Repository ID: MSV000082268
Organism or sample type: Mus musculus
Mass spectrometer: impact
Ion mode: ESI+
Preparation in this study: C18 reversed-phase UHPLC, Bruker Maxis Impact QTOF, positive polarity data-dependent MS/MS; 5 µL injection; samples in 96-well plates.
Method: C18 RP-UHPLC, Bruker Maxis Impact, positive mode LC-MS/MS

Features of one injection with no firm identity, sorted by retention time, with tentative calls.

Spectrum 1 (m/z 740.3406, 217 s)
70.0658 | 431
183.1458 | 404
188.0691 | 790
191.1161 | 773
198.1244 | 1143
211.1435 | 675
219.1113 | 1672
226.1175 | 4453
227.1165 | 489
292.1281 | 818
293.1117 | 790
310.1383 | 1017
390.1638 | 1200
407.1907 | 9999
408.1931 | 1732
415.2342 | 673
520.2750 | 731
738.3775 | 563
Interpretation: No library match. No formula scored well.

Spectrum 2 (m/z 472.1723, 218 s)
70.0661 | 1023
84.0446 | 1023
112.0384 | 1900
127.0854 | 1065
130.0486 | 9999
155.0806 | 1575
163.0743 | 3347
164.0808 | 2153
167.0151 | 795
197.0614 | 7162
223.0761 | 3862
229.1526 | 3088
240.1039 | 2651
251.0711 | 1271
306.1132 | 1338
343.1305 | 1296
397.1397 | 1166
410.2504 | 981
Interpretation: Tentatively CC(C)(C)c1cc(O)c(SCC(NC(=O)CCC(N)C(=O)O)C(=O)NCC(=O)O)cc1O or a related isomer (C20H29N3O8S, [M+H]+). (p = 0.50).
Possible structures for C20H29N3O8S [M+H]+ (probability): CC(C)(C)c1cc(O)c(SCC(NC(=O)CCC(N)C(=O)O)C(=O)NCC(=O)O)cc1O, p=0.11 | something else, p=0.89
Fragment ions: 397.1397 = C18H25N2O6S+ (loss of C2H5NO2) | 343.1305 = C15H23N2O5S+ (loss of C5H7NO3) | 229.1526 = C11H21N2O3+ | 167.0151 = C8H7O2S+ | 164.0808 = C8H10N3O+ | 163.0743 = C10H11O2+ | 155.0806 = C7H11N2O2+ | 130.0486 = C5H8NO3+ | 127.0854 = C6H11N2O+ | 112.0384 = C5H6NO2+ | 84.0446 = C4H6NO+ | 70.0661 = C4H8N+

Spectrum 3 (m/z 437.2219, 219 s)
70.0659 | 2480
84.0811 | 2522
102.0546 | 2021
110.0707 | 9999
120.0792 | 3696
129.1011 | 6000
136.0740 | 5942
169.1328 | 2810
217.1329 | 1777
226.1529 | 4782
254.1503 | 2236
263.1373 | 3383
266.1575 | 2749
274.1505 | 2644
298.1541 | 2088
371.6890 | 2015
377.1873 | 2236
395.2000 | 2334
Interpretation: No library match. No formula scored well. Small ions: 102.0546 C4H8NO2+, 84.0811 C5H10N+, 70.0659 C4H8N+. Commonly read as 84.0811 (lysine or pipecolate immonium), 70.0659 (proline immonium), though other structures fit.

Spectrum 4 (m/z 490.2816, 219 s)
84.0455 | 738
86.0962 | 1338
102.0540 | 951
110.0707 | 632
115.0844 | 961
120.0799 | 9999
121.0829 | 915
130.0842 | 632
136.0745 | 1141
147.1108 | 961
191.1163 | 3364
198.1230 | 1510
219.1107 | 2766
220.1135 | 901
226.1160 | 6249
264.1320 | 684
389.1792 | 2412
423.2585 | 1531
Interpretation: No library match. No formula scored well. Small ions: 147.1108 C6H15N2O2+, 115.0844 C5H11N2O+, 102.0540 C4H8NO2+, 86.0962 C5H12N+, 84.0455 C4H6NO+.

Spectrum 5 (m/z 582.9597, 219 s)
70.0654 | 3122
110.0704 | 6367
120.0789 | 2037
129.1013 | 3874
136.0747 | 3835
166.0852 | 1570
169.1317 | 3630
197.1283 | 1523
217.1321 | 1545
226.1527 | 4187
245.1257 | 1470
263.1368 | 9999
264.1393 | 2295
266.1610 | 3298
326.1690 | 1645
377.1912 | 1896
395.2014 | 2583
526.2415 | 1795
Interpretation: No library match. No formula scored well. Small ions: 70.0654 C4H8N+. Commonly read as 70.0654 (proline immonium), though other structures fit.

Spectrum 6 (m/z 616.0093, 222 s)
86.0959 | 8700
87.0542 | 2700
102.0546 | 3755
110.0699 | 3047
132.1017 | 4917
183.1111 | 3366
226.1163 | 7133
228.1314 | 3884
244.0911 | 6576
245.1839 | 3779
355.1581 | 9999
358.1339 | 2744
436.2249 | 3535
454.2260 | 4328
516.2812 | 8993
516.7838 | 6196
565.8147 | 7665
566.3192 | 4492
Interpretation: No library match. No formula scored well. Small ions: 102.0546 C4H8NO2+, 87.0542 C3H7N2O+, 86.0959 C5H12N+. Commonly read as 86.0959 (leucine or isoleucine immonium), though other structures fit.

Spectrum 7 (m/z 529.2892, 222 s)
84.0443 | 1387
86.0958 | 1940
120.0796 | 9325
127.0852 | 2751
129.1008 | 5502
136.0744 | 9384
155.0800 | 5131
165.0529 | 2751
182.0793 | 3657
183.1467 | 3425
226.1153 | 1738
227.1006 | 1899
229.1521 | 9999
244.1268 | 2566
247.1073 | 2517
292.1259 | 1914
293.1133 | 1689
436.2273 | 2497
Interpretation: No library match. No formula scored well. Small ions: 86.0958 C5H12N+. Commonly read as 86.0958 (leucine or isoleucine immonium), though other structures fit.

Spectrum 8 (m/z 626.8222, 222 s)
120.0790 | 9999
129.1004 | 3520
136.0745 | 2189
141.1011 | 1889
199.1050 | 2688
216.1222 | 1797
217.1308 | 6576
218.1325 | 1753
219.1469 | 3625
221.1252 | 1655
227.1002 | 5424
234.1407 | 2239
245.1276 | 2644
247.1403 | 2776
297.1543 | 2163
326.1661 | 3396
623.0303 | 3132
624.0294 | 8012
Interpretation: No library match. No formula scored well.

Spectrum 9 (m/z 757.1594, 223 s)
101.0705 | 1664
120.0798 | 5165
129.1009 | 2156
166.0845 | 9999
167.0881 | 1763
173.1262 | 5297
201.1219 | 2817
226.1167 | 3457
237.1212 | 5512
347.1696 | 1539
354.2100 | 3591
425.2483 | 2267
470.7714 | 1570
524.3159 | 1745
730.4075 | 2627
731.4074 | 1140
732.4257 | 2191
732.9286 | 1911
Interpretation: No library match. No formula scored well. Small ions: 101.0705 C4H9N2O+.

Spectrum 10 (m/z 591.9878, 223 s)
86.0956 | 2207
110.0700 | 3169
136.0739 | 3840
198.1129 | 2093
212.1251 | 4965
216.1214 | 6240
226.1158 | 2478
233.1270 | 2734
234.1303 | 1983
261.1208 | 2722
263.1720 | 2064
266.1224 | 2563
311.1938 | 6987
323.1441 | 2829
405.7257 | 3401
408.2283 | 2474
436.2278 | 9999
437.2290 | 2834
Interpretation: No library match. No formula scored well. Small ions: 86.0956 C5H12N+. Commonly read as 86.0956 (leucine or isoleucine immonium), though other structures fit.

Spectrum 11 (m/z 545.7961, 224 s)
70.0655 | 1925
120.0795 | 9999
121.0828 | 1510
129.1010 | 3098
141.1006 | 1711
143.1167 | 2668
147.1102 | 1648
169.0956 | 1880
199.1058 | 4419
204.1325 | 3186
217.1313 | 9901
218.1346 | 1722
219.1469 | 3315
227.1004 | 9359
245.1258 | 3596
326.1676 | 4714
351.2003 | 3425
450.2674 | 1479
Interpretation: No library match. No formula scored well. Small ions: 70.0655 C4H8N+. Commonly read as 70.0655 (proline immonium), though other structures fit.

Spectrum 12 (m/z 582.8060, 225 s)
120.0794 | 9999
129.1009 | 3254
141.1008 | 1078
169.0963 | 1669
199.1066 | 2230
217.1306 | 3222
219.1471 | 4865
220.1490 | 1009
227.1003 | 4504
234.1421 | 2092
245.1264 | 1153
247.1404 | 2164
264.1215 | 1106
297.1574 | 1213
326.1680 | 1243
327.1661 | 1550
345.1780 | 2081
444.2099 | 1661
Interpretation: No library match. No formula scored well.

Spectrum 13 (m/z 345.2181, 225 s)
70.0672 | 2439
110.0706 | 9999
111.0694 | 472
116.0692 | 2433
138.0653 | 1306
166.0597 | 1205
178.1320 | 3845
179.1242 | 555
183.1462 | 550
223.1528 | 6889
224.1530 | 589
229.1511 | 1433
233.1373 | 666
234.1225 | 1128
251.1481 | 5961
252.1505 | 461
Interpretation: Reads as magnesium adduct ion (MgC13H34N2O5Na+). (p = 0.51)

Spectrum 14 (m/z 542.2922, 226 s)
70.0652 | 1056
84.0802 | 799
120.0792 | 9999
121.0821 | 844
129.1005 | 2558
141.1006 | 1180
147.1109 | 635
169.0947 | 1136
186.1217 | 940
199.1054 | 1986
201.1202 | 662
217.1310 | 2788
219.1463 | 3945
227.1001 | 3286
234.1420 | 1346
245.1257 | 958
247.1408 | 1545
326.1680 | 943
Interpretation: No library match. No formula scored well. Small ions: 147.1109 C6H15N2O2+, 84.0802 C5H10N+, 70.0652 C4H8N+.

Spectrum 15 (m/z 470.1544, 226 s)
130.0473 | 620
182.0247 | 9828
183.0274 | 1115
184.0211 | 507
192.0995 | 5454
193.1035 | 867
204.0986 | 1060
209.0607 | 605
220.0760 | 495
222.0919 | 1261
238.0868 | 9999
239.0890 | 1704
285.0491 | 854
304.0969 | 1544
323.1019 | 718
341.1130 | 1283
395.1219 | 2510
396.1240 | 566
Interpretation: C20H28N3O8S+; most likely C20H27N3O8S as [M+H]+. No structure assigned. (p = 0.78).
Fragment ions: 395.1219 = C18H23N2O6S+ (loss of C2H5NO2) | 192.0995 = C11H14NO2+

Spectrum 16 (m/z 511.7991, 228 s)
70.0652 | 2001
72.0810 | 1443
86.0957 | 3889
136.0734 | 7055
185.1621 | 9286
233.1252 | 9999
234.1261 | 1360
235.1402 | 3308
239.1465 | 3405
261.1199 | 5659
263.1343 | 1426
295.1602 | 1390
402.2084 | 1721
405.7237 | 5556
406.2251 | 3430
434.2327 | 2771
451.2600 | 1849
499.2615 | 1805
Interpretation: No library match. No formula scored well. Small ions: 86.0957 C5H12N+, 72.0810 C4H10N+, 70.0652 C4H8N+. Commonly read as 86.0957 (leucine or isoleucine immonium), 70.0652 (proline immonium), though other structures fit.

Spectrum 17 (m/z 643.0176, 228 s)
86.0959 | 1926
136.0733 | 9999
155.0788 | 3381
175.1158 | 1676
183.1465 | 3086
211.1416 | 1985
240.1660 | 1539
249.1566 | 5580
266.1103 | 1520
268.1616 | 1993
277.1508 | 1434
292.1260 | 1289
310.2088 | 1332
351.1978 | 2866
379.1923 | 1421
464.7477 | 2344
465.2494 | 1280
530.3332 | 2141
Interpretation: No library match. No formula scored well. Small ions: 86.0959 C5H12N+. Commonly read as 86.0959 (leucine or isoleucine immonium), though other structures fit.

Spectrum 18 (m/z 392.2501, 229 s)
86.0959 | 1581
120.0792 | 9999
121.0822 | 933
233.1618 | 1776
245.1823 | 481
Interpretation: C21H34N3O4+; most likely C21H33N3O4 as [M+H]+. No structure assigned. A better scan would help confirm this. (p = 0.84).
Possible structures for C21H33N3O4 [M+H]+ (probability): Phe-Ile-Ile, CCC(C)C(NC(=O)C(NC(=O)C(N)Cc1ccccc1)C(C)CC)C(=O)O, p=0.06 | Phe-Leu-Ile, CCC(C)C(NC(=O)C(CC(C)C)NC(=O)C(N)Cc1ccccc1)C(=O)O, p=0.04 | Ile-Phe-Ile, CCC(C)C(N)C(=O)NC(Cc1ccccc1)C(=O)NC(C(=O)O)C(C)CC, p=0.03 | something else, p=0.87
Fragment ions: 245.1823 = C12H25N2O3+ (loss of C9H9NO) | 120.0792 = C8H10N+ | 86.0959 = C5H12N+

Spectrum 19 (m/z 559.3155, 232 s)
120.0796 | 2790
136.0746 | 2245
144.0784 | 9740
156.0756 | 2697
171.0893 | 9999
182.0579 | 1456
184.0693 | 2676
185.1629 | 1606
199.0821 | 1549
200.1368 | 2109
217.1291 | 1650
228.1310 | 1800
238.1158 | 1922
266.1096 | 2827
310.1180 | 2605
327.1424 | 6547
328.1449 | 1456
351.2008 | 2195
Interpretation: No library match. No formula scored well.

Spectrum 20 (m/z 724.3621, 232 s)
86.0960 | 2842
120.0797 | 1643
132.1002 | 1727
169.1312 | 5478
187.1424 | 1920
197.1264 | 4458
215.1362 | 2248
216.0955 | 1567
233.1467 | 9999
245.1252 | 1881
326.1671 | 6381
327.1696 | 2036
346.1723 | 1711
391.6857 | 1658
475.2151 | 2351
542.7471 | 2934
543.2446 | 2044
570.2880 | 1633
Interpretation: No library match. No formula scored well. Small ions: 86.0960 C5H12N+. Commonly read as 86.0960 (leucine or isoleucine immonium), though other structures fit.

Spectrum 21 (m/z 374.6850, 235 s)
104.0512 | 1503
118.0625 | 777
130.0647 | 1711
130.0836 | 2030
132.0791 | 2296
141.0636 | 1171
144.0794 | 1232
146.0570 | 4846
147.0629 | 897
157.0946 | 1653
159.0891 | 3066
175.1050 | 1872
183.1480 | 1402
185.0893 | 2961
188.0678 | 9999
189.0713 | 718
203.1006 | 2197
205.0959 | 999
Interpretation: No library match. No formula scored well.

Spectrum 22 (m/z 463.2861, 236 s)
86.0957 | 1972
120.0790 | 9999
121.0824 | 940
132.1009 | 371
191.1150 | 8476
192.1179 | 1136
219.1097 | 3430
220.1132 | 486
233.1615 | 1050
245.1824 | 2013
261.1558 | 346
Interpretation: C24H39N4O5+; most likely C24H38N4O5 as [M+H]+. No structure assigned. A better scan would help confirm this. (p = 0.88).
Possible structures for C24H38N4O5 [M+H]+ (probability): CC(C)CC(NC(=O)C(CC(C)C)NC(=O)C(Cc1ccccc1)NC(=O)C(C)N)C(=O)O (in silico), p=0.07 | CCC(C)C(NC(=O)C(CC(C)C)NC(=O)C(Cc1ccccc1)NC(=O)C(C)N)C(=O)O (in silico), p=0.03 | something else, p=0.90
Fragment ions: 245.1824 = C12H25N2O3+ | 120.0790 = C8H10N+ | 86.0957 = C5H12N+

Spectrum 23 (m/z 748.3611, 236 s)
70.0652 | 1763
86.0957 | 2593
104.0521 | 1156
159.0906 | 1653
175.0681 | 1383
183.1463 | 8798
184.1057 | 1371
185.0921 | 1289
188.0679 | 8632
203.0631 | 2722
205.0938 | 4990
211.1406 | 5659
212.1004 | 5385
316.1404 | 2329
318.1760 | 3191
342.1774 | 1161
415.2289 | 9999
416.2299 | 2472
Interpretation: C35H54N7O9S+; most likely C35H53N7O9S as [M+H]+. No structure assigned. A better scan would help confirm this. (p = 0.89).
Possible structures for C35H53N7O9S [M+H]+ (probability): CSCCC(NC(=O)C(NC(=O)C(N)C(C)O)C(C)O)C(=O)N1CCCC1C(=O)NC(CC(C)C)C(=O)NC(Cc1c[nH]c2ccccc12)C(=O)O, p=0.45 | CCC(C)C(NC(=O)C1CCCN1C(=O)C(CCSC)NC(=O)C(NC(=O)C(N)C(C)O)C(C)O)C(=O)NC(Cc1c[nH]c2ccccc12)C(=O)O (in silico), p=0.04 | something else, p=0.51
Fragment ions: 211.1406 = C6H19N4O4+ | 185.0921 = C8H13N2O3+ | 159.0906 = C10H11N2+ | 104.0521 = C4H10NS+ | 86.0957 = C5H12N+ | 70.0652 = C4H8N+

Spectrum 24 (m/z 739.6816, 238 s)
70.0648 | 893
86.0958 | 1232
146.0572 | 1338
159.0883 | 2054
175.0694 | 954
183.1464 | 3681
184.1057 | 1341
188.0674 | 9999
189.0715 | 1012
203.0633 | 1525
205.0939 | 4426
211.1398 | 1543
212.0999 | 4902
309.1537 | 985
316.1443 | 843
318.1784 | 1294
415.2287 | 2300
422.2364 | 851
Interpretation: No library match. No formula scored well. Small ions: 86.0958 C5H12N+, 70.0648 C4H8N+.

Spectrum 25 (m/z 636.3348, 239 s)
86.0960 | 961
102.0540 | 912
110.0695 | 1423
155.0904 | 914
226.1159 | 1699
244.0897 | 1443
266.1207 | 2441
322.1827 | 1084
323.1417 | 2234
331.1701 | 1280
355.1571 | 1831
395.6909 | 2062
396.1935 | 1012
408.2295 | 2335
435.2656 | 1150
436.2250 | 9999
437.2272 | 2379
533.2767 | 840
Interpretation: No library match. No formula scored well. Small ions: 102.0540 C4H8NO2+, 86.0960 C5H12N+.
